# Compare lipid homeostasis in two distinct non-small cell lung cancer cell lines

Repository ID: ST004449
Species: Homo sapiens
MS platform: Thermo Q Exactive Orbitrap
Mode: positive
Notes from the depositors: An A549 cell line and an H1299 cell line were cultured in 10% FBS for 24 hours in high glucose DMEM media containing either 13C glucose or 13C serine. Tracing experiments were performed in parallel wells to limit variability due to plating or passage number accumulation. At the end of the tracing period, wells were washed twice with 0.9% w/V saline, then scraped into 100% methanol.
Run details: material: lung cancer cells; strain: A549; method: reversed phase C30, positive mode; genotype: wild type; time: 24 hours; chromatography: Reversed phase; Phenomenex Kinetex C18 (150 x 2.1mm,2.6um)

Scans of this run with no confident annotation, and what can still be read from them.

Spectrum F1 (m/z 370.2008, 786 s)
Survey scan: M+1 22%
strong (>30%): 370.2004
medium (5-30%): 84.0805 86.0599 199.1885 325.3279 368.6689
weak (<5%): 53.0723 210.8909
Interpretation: Tentative composition C22H28NO4+. A better scan would help confirm this.

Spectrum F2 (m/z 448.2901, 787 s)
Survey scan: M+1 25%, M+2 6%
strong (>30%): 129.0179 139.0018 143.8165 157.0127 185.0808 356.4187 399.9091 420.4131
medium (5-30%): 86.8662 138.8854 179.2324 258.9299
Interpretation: Tentative composition C22H42NO8+. (p = 0.66).
Annotated peaks: 185.0808: C9H13O4+; 157.0127: C6H5O5+; 129.0179: C5H5O4+

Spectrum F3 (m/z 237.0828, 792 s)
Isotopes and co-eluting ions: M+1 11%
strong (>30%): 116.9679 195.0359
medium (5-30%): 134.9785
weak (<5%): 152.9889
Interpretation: Probably not a sample metabolite as such: calcium adduct ion, CaC8H21O3S+. (p = 0.93)
